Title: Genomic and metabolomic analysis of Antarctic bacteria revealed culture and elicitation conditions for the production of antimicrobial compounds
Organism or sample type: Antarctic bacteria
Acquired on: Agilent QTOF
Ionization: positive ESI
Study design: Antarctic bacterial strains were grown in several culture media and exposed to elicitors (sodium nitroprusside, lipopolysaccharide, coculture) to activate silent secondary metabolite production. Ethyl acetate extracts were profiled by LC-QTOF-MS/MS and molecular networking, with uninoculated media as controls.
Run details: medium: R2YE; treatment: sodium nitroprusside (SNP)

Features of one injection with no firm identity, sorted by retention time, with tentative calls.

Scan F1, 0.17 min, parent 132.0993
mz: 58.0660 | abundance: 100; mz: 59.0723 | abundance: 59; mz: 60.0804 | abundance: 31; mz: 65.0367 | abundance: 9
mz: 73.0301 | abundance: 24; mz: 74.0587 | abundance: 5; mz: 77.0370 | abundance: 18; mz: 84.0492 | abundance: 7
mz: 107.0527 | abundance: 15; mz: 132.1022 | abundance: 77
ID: Small ions: 60.0804 C3H10N+.

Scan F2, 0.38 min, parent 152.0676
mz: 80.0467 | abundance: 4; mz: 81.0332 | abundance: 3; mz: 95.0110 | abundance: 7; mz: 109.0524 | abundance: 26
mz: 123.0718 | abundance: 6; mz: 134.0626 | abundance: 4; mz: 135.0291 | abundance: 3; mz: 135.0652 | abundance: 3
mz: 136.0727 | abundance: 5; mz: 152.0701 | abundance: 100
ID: No confident match or formula.

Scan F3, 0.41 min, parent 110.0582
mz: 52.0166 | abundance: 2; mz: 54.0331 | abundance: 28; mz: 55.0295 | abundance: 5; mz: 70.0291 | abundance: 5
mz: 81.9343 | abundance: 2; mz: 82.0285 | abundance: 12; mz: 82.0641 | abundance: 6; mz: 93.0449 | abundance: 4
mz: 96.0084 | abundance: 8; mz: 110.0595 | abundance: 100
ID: C6H8NO+; most likely C6H7NO as [M+H]+. No structure assigned. (p = 0.72).
Annotated peaks: m/z 110.0595 C6H8NO+ (precursor); m/z 82.0641 C5H8N+ (loss of CO); m/z 82.0285 C4H4NO+ (loss of C2H4); m/z 70.0291 C3H4NO+ (loss of C3H4); m/z 54.0331 C3H4N+ (loss of C3H4O); m/z 52.0166 C3H2N+ (loss of C3H6O)
Structure candidates for C6H7NO [M+H]+, most likely first: 2-ethylidene-1,4-oxazine, CC=C1C=NC=CO1: 0.15; 3-ethenyl-5-methyl-1,2-oxazole, C=Cc1cc(C)on1: 0.07; 2-prop-2-enyl-1,3-oxazole, C=CCc1ncco1: 0.07; none of these: 0.71

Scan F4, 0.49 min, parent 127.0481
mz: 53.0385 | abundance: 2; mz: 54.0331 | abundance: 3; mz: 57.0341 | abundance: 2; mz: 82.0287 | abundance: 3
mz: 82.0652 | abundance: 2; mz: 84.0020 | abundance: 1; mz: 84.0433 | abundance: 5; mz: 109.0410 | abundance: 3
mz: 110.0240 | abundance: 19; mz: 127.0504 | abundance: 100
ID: Precursor loses HNCO to 84.0433. Small ions: 57.0341 C3H5O+, 54.0331 C3H4N+.

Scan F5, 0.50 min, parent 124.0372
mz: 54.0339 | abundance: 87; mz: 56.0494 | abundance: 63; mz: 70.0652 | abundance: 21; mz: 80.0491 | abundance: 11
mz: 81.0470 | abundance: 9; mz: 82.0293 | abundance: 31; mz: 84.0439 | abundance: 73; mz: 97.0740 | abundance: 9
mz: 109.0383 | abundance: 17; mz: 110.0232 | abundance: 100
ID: Small ions: 82.0293 C4H4NO+, 56.0494 C3H6N+, 54.0339 C3H4N+.

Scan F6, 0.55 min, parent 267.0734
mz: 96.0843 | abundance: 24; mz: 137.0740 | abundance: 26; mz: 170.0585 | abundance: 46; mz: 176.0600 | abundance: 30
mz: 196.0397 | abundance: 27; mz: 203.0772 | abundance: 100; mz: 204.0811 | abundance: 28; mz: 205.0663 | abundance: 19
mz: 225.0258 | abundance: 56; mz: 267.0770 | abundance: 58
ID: Best ion formula, uncertain: C10H16N2NaO3S+. A better scan would help confirm this. (p = 0.64).
Annotated peaks: m/z 267.0770 C10H16N2NaO3S+ (precursor); m/z 203.0772 C9H12N2NaO2+ (loss of CH4OS); m/z 196.0397 C7H11NNaO2S+ (loss of C3H5NO); m/z 137.0740 C4H13N2OS+ (loss of C6H3NaO2)
Structure candidates for C10H16N2O3S [M+Na]+, most likely first: Cyclo(L-Pro-OMet), C[S+]([O-])CCC1NC(=O)C2CCCN2C1=O: 0.22; none of these: 0.78

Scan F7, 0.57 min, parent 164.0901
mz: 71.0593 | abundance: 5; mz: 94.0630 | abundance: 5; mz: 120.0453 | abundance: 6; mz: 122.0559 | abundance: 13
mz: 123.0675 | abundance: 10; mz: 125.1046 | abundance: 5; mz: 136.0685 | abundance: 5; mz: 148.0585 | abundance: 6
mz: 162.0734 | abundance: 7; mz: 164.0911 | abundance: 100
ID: Best ion formula, uncertain: C6H14NO4+. May be an in-source fragment.

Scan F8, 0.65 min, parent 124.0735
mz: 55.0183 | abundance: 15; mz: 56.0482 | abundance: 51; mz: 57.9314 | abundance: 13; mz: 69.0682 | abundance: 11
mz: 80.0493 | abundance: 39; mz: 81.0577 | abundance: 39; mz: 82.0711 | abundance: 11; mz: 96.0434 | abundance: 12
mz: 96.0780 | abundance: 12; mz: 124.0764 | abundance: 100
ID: Precursor loses CO to 96.0780, C2H4 to 96.0434. Small ions: 80.0493 C5H6N+, 69.0682 C5H9+, 56.0482 C3H6N+.

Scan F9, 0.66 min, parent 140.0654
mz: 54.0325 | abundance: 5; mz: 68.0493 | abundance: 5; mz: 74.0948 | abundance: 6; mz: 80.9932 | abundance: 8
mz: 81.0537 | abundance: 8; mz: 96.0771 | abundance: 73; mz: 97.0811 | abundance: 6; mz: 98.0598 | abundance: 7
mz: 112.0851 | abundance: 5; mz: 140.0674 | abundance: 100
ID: Precursor loses C3H9N to 80.9932.

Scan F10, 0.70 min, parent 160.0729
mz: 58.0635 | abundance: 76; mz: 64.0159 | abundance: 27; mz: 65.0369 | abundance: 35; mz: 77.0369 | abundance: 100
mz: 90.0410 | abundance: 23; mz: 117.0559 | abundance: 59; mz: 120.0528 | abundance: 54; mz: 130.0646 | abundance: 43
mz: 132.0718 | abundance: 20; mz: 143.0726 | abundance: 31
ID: Best ion formula, uncertain: C8H11NNaO+. A better scan would help confirm this. (p = 0.68).
Annotated peaks: m/z 64.0159 C2H3NNa+ (loss of C6H8O); m/z 58.0635 C3H8N+ (loss of C5H3NaO)
Structure candidates for C8H11NO [M+Na]+, most likely first: 4-Dimethylaminophenol, CN(C)c1ccc(O)cc1: 0.11; none of these: 0.89

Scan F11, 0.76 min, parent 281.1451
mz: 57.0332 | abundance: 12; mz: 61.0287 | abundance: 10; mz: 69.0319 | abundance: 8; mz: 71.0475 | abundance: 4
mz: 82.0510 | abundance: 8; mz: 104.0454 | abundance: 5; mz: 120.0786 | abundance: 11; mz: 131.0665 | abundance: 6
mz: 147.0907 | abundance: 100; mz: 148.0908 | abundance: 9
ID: Small ions: 61.0287 C2H5O2+, 57.0332 C3H5O+.

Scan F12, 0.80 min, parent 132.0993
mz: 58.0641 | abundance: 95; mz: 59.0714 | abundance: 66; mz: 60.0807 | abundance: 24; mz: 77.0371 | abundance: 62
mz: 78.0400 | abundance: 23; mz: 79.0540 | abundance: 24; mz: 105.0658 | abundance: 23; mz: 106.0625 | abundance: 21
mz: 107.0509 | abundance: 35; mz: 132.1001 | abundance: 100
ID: Small ions: 60.0807 C3H10N+, 58.0641 C3H8N+.

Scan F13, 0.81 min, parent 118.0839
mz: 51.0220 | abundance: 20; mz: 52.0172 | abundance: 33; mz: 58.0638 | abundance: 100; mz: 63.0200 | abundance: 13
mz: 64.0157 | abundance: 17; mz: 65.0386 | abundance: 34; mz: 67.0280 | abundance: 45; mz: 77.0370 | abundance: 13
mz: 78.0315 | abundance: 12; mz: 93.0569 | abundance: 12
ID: Best ion formula, uncertain: C5H12NO2+. (p = 0.80).
Annotated peaks: m/z 65.0386 C5H5+ (loss of 2 H2O + NH3); m/z 58.0638 C3H8N+ (loss of C2H4O2); m/z 52.0172 C3H2N+ (loss of C2H10O2); m/z 51.0220 C4H3+ (loss of CH9NO2)

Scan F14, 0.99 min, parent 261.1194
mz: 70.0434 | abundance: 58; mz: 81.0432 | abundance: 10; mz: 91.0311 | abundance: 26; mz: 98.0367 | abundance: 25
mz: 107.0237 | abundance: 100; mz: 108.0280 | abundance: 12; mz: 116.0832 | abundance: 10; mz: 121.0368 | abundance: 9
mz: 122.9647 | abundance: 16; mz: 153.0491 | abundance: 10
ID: Best ion formula, uncertain: C14H17N2O3+. A better scan would help confirm this. (p = 0.72).
Annotated peaks: m/z 107.0237 C5H3N2O+ (loss of C9H14O2); m/z 81.0432 C4H5N2+ (loss of C10H12O3)

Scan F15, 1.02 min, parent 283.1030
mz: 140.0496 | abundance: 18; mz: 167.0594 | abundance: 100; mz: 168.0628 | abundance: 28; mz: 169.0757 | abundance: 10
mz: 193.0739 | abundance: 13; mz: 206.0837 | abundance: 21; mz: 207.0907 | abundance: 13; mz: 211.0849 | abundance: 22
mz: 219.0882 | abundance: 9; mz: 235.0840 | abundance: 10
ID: Best ion formula, uncertain: C14H16N2NaO3+. Another ion of the same compound would help confirm this. (p = 0.52).
Annotated peaks: m/z 235.0840 C13H12N2NaO+ (loss of CH4O2); m/z 219.0882 C13H12N2Na+ (loss of CH2O2 + H2O); m/z 169.0757 C11H9N2+ (loss of C3H7NaO3); m/z 167.0594 C11H7N2+ (loss of C3H9NaO3); m/z 140.0496 C10H6N+ (loss of C4H10NNaO3)

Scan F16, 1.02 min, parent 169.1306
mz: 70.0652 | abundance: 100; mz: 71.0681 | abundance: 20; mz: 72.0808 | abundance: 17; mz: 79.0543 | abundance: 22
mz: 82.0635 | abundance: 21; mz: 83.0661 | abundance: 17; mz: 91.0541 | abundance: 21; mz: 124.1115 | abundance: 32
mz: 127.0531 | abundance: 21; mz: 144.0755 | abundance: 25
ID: Small ions: 72.0808 C4H10N+.

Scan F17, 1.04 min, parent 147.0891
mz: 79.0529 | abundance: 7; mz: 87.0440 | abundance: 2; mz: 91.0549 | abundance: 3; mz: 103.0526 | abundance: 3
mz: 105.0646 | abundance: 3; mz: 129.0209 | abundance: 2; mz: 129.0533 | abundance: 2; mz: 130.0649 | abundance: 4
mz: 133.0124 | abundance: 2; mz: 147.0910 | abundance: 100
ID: Small ions: 87.0440 C4H7O2+.

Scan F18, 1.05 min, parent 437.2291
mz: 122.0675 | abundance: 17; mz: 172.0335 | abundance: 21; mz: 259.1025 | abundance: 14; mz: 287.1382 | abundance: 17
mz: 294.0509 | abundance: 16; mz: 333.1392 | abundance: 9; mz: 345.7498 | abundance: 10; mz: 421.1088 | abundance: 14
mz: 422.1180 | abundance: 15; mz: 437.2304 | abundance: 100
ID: Best ion formula, uncertain: C18H38NaO10+. Another ion of the same compound would help confirm this.

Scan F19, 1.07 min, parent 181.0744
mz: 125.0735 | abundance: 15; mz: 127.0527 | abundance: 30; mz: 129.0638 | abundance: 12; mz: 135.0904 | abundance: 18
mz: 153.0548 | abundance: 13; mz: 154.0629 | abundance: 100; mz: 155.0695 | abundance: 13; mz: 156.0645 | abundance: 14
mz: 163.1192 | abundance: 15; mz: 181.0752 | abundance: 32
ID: C12H9N2+; most likely C12H8N2 as [M+H]+. No structure assigned. Some main peaks are unassigned, so the spectrum may be mixed.

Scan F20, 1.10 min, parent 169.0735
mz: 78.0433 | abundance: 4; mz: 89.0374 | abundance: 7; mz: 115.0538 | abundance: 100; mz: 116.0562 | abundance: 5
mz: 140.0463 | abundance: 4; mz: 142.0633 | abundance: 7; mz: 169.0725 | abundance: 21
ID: Tentatively Norharman, c1ccc2c(c1)[nH]c1cnccc12 or a related isomer (C11H8N2, [M+H]+). A better scan would help confirm this. (p = 0.59).
Annotated peaks: m/z 142.0633 C10H8N+ (loss of HCN); m/z 115.0538 C9H7+ (loss of C2H2N2); m/z 89.0374 C7H5+ (loss of C4H4N2)
Structure candidates for C11H8N2 [M+H]+, most likely first: Norharman, c1ccc2c(c1)[nH]c1cnccc12: 0.46; Carboline, c1ccc2c(c1)[nH]c1ncccc12: 0.05; none of these: 0.49

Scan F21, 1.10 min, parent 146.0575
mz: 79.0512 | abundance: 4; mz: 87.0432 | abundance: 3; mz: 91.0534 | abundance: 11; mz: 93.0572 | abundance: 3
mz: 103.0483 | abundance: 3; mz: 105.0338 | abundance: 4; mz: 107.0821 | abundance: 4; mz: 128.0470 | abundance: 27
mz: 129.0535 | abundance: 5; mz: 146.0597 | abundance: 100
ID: Precursor loses H2O to 128.0470. Small ions: 87.0432 C4H7O2+. Tentative formulas, best first: C7H9NNaO+ (76% of fragment height).

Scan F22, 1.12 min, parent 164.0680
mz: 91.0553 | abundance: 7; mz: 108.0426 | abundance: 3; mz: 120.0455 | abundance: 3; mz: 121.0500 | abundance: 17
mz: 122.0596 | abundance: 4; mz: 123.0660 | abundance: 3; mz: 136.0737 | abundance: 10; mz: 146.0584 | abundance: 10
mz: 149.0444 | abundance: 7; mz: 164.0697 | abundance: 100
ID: C9H10NO2+; most likely C9H9NO2 as [M+H]+. No structure assigned. (p = 0.92).
Annotated peaks: m/z 164.0697 C9H10NO2+ (precursor); m/z 146.0584 C9H8NO+ (loss of H2O); m/z 136.0737 C8H10NO+ (loss of CO); m/z 122.0596 C7H8NO+ (loss of C2H2O); m/z 120.0455 C7H6NO+ (loss of C2H4O); m/z 108.0426 C6H6NO+ (loss of C3H4O); m/z 91.0553 C7H7+ (loss of C2H3NO2)
Structure candidates for C9H9NO2 [M+H]+, most likely first: 3,4-dihydro-2H-quinolizine-1,6-dione, O=C1CCCn2c1cccc2=O: 0.18; 3-hydroxy-5-methyl-5,6-dihydrocyclopenta[b]pyridin-7-one, CC1CC(=O)c2ncc(O)cc21: 0.14; none of these: 0.68

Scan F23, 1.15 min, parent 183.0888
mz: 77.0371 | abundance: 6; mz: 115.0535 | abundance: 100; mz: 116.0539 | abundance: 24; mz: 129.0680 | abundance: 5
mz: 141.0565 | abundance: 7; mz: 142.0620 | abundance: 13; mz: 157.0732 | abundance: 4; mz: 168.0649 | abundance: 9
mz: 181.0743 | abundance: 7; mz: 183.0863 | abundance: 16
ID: Tentative formulas, best first: C5H16N2O3P+ (69% of fragment height).

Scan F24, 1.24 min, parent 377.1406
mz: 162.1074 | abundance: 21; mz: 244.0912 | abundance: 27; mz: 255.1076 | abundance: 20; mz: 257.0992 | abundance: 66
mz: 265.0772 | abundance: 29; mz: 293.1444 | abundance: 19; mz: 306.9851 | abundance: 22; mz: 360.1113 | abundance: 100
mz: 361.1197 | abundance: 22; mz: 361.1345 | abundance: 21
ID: Best ion formula, uncertain: C17H21N4O6+. A better scan would help confirm this.

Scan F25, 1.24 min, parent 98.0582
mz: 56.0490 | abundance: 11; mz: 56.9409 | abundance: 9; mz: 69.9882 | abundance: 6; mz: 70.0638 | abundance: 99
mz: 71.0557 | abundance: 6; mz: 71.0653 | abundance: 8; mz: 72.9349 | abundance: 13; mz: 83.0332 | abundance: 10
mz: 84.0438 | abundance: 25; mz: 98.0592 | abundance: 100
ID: Precursor loses CO to 70.0638, C2H2O to 56.0490. Small ions: 70.0638 C4H8N+, 56.0490 C3H6N+.

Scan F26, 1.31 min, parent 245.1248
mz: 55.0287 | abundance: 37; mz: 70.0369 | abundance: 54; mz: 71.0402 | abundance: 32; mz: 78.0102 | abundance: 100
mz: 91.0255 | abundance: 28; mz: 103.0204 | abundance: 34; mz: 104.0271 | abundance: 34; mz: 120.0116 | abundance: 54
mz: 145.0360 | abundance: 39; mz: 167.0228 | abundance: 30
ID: Best ion formula, uncertain: C14H17N2O2+. A better scan would help confirm this. Some main peaks are unassigned, so the spectrum may be mixed.

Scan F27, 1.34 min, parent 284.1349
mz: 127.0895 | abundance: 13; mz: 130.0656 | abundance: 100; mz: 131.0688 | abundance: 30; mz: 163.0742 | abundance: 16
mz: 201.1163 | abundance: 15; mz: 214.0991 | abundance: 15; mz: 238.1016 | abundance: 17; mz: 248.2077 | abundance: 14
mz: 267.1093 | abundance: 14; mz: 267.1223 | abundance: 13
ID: Precursor loses NH3 to 267.1093. Small ions: 130.0656 C9H8N+.

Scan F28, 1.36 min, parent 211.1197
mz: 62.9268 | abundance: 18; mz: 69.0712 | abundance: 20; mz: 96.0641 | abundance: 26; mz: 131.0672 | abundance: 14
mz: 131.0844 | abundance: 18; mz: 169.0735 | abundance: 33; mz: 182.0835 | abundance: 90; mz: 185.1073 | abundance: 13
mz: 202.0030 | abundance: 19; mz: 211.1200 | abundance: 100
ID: Best ion formula, uncertain: C12H16N2Na+.

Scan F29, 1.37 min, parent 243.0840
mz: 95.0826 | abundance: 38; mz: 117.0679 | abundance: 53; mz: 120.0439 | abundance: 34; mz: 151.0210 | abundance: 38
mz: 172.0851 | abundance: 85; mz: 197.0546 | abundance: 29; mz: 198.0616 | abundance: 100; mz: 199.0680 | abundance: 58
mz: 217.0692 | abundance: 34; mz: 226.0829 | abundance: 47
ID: The ion is C12H11N4O2+. A better scan would help confirm this. Some main peaks are unassigned, so the spectrum may be mixed.

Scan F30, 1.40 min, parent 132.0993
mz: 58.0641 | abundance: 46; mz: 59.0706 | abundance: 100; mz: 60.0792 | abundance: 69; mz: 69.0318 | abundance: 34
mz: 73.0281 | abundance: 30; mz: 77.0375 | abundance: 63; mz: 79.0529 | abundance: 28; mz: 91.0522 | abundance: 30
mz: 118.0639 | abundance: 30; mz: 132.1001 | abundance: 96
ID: Small ions: 60.0792 C3H10N+, 58.0641 C3H8N+.

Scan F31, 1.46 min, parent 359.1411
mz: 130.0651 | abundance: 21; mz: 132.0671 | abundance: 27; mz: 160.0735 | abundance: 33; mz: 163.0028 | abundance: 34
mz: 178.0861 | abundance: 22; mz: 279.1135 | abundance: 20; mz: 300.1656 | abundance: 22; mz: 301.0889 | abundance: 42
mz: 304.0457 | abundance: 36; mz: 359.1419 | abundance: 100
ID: Small ions: 130.0651 C9H8N+.

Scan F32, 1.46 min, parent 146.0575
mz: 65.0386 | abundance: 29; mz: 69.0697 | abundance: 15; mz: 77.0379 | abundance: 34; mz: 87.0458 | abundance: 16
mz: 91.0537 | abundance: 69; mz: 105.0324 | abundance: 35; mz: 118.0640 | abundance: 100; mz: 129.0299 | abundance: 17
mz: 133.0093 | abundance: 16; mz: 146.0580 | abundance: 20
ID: Best ion formula, uncertain: C7H9NNaO+. (p = 0.66).
Annotated peaks: m/z 146.0580 C7H9NNaO+ (precursor); m/z 129.0299 C7H6NaO+ (loss of NH3); m/z 91.0537 C7H7+ (loss of H2NNaO); m/z 77.0379 C6H5+ (loss of CH4NNaO); m/z 69.0697 C5H9+ (loss of C2NNaO); m/z 65.0386 C5H5+ (loss of C2H4NNaO)

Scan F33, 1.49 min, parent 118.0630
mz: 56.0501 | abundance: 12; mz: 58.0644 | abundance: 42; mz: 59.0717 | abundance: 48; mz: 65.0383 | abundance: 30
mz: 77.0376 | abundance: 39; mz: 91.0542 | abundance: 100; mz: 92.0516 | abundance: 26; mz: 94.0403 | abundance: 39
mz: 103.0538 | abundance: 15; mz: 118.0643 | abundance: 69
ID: Small ions: 56.0501 C3H6N+.

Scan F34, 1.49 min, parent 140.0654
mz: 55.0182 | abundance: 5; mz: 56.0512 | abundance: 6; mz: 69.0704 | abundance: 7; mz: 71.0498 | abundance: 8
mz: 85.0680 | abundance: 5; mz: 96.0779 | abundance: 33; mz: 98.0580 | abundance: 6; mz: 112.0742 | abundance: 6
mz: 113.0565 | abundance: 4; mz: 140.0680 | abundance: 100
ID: Small ions: 69.0704 C5H9+.
